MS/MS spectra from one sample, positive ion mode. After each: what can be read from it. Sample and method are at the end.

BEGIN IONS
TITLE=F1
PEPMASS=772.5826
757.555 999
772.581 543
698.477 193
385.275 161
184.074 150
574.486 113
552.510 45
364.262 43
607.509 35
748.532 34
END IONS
Best ion formula, uncertain: C43H83NO8P+. This scan alone may not settle the call. Elutes at 6.5 min.

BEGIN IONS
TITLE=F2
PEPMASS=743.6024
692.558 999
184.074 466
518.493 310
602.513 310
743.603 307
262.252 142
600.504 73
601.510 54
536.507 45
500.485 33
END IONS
Formula candidates: C42H84N2O6P+ (100% of fragment height). Elutes at 6.2 min.

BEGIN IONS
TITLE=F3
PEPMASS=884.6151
884.615 999 precursor
784.585 878
842.575 274 C49H81NO8P+ (C3H6 lost)
184.073 252 C5H15NO4P+
657.568 191
699.533 47
656.569 28
END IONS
Tentatively the lipid PC 44:9 (C52H86NO8P, [M+H]+). Estimated probability 0.65. Elutes at 6.4 min.

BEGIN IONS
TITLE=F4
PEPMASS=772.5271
772.529 999 precursor
690.542 909
385.276 415 C25H37O3+
549.489 382 C35H65O4+
184.074 195 C5H15NO4P+
388.263 193
631.509 124 C43H67O3+
END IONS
The ion is C45H75NO7P+. Estimated probability 0.99. Elutes at 6.2 min.

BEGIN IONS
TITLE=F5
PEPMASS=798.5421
700.526 999
337.274 668
364.262 273
559.503 180
551.506 123 C35H67O4+
692.523 74
184.073 65
798.536 54 precursor
460.279 37
662.610 36
266.284 36
279.267 34
END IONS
Best ion formula, uncertain: C45H78NNaO7P+. Another ion of the same compound would help confirm this. Estimated probability 0.71. Elutes at 6.7 min.

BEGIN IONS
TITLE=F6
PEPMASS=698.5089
301.142 999 C11H26O7P+
698.516 335 precursor
335.258 142 C21H35O3+
364.259 70
362.243 49
557.504 48 C34H70O3P+
458.274 35
END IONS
Best ion formula, uncertain: C39H73NO7P+. Class: Glycerophospholipids. This scan alone may not settle the call. Estimated probability 0.87. Elutes at 6.4 min.

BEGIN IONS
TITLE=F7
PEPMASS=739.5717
720.556 999
184.074 639
739.574 391 precursor
680.496 92 C37H72NNaO6P+ (C3H9N lost)
556.505 46
END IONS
Tentatively the lipid SM 35:1;O2 (C40H81N2O6P, [M+Na]+). Estimated probability 0.66. Elutes at 6.1 min.

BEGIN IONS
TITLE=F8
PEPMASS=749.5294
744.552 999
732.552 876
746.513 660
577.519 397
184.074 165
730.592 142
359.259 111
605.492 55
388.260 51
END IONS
Best ion formula, uncertain: C40H78O10P+. This scan alone may not settle the call. Much of the strong signal is not assigned to this ion. Elutes at 5.9 min.

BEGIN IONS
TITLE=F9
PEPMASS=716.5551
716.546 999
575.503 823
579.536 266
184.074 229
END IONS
Formula candidates: C40H79NO7P+ (90% of fragment height). Elutes at 6.3 min.

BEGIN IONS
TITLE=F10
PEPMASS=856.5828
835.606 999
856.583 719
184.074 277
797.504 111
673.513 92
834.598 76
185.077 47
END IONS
Best ion formula, uncertain: C48H84NNaO8P+. This scan alone may not settle the call. Elutes at 6.7 min.

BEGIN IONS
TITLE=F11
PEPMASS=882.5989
882.604 999 precursor
865.561 722
724.541 668
184.074 210 C5H15NO4P+
782.572 120
723.537 114
807.573 109 C50H80O6P+ (C2H5NO2 lost)
864.554 94
680.567 52
697.519 50
623.505 28
764.522 24
END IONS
Best ion formula, uncertain: C52H85NO8P+. This scan alone may not settle the call. Estimated probability 0.72. Elutes at 6.2 min.

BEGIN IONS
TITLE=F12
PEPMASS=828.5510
828.549 999 precursor
769.477 194 C43H71NaO8P+ (C3H9N lost)
645.484 168
811.584 72
809.578 43
623.502 18
825.906 8
146.981 7
END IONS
Likely formula C46H80NO8P ([M+Na]+, ion C46H80NNaO8P+). Class: Glycerophospholipids. Estimated probability 0.89. Elutes at 6.0 min.

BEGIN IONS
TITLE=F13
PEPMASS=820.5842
820.584 999 precursor
184.074 160 C5H15NO4P+
581.543 144
579.535 65 C37H71O4+
770.568 51 C43H81NO8P+ (C4H2 lost)
580.536 29
753.557 12
629.531 12
817.965 8
731.606 6
END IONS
Best ion formula, uncertain: C47H83NO8P+. Class: Glycerophospholipids. Estimated probability 0.82. Elutes at 6.4 min.

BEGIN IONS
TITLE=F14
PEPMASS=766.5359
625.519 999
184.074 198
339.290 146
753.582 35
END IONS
The ion is C43H77NO8P+. Elutes at 6.4 min.

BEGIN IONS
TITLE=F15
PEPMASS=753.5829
184.074 999 C5H15NO4P+
753.590 490 precursor
735.576 447
185.077 234
694.515 104 C40H73NO6P+ (C3H9N lost)
570.519 66
125.001 52 C2H6O4P+
478.330 45 C24H49NO6P+
497.343 32
END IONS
Likely formula C43H81N2O6P ([M+H]+, ion C43H82N2O6P+). Estimated probability 0.73. Elutes at 6.4 min.

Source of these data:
Species: Mus musculus
This injection: sex: female; genotype: ABCA1/ABCG1 double knockout, macrophage specific (LysM Cre); method: QTOF positive mode; material: retinal tissue; time: 1 year old
Data set: Metabolomics Workbench ST000681 - GNPS - Retinal tissue knockout to study efflux of cholesterol (AGCA1/G1 double KO - TY and LysM cre)
Keywords: Metabolomics Workbench, ST000681, MS analysis
